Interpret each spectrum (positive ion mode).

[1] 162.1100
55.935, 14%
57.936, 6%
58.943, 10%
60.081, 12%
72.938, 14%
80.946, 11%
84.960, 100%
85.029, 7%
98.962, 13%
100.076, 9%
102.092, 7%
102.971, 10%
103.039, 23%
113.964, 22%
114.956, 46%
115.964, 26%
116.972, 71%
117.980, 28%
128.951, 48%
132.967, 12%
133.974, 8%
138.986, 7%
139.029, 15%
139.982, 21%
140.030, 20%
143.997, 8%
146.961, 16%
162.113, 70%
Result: Reads as inorganic or metal-containing ion. Estimated probability 0.80. tR 0.3 min.

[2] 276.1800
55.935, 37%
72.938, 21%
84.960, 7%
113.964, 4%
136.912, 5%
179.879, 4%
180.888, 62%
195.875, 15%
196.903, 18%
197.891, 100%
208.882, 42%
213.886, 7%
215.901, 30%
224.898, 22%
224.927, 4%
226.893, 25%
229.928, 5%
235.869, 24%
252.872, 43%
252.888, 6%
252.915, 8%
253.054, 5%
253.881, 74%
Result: Reads as inorganic or metal-containing ion. Estimated probability 0.80. tR 1.6 min.

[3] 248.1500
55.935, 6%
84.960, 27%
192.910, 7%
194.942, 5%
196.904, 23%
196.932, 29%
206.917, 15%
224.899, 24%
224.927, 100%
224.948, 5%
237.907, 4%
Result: Reads as inorganic or metal-containing ion. Estimated probability 0.80. tR 0.7 min.

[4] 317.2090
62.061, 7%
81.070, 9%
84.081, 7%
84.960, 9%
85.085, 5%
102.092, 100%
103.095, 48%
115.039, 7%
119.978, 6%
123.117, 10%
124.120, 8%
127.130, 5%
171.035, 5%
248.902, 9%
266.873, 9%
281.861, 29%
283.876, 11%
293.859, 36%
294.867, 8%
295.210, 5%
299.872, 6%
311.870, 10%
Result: No confident match or formula. tR 2.7 min.

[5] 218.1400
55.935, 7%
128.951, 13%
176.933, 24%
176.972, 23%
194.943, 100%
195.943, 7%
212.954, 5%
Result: Tentative composition C10H20NO4+. A better scan would help confirm this. Much of the strong signal is not assigned to this ion. tR 0.6 min.

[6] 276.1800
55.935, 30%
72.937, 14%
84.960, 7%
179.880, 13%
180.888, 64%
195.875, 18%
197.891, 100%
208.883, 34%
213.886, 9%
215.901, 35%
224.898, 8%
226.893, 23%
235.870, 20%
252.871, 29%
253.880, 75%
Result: Reads as inorganic or metal-containing ion. Estimated probability 0.80. tR 0.7 min.

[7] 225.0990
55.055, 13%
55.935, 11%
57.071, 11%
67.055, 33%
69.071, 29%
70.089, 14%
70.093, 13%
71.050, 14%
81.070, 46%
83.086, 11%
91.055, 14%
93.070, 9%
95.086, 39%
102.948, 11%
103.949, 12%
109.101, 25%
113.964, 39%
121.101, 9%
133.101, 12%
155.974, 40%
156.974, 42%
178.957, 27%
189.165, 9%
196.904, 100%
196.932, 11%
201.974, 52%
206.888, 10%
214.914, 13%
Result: No annotation. tR 1.1 min.

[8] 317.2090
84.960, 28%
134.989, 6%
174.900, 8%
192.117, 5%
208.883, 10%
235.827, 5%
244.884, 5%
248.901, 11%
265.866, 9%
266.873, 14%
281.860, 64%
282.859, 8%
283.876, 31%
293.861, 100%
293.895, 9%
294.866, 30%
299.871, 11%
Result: Tentative composition C15H29N2O5+. A better scan would help confirm this. Much of the strong signal is not assigned to this ion. tR 0.8 min.

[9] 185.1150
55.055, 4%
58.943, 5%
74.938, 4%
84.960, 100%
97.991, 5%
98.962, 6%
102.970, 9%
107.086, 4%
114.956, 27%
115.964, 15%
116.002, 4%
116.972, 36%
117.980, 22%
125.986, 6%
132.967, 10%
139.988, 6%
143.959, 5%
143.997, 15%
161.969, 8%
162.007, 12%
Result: Reads as inorganic or metal-containing ion. Estimated probability 0.80. tR 3.5 min.

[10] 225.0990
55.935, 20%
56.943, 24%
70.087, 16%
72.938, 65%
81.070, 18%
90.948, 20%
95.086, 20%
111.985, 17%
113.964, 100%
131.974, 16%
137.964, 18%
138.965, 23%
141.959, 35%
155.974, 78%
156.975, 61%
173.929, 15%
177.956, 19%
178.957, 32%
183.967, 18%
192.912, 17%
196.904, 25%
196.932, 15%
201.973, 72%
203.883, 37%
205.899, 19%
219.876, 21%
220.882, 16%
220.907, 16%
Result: Reads as inorganic or metal-containing ion. Estimated probability 0.80. tR 0.0 min.

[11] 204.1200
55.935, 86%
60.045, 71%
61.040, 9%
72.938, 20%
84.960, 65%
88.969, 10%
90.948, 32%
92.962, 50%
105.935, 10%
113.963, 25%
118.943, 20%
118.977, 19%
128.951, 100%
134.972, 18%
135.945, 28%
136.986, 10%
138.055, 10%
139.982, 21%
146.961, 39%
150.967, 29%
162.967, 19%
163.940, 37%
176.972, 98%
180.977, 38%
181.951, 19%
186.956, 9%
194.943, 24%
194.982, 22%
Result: Reads as inorganic or metal-containing ion. Estimated probability 0.80. tR 0.2 min.

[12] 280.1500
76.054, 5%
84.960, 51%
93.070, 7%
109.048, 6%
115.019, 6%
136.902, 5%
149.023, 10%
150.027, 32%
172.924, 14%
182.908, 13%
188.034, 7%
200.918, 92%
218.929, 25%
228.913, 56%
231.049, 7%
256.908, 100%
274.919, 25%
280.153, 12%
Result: Reads as inorganic or metal-containing ion. Estimated probability 0.80. tR 3.0 min.

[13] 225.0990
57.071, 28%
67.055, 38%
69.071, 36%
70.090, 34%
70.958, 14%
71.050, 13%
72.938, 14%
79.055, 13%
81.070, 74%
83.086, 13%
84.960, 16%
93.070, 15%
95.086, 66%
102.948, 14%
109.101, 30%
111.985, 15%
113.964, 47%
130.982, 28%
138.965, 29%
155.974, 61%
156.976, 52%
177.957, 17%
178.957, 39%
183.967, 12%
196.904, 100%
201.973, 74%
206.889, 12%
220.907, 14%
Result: Reads as inorganic or metal-containing ion. A better scan would help confirm this. Estimated probability 0.78. tR 0.6 min.

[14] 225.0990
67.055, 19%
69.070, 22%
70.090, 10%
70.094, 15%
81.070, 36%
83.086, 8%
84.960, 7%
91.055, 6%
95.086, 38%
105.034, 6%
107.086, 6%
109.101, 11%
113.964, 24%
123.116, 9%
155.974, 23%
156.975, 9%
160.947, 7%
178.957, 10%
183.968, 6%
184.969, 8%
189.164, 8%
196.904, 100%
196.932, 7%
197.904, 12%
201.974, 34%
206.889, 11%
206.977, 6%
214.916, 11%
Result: Unknown. tR 1.9 min.

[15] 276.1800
52.932, 14%
56.965, 25%
57.071, 65% = C4H9+
57.926, 16%
58.074, 22%
70.066, 72%
71.086, 22% = C5H11+
84.960, 31%
88.076, 100%
89.060, 34% = C4H9O2+
89.079, 31%
102.059, 14%
106.087, 35%
107.090, 23%
126.873, 14%
151.097, 98% = C6H15O4+
180.888, 29%
208.882, 20%
232.254, 19%
252.872, 21%
258.270, 79%
262.983, 18%
Result: Tentative composition C13H26NO5+. A better scan would help confirm this. Estimated probability 0.83. tR 5.3 min.

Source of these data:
Mass spectrometer: Q Exactive
This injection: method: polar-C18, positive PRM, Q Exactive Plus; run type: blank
Data set: Massive UTEP BB Pos PRM 04192019
Accession: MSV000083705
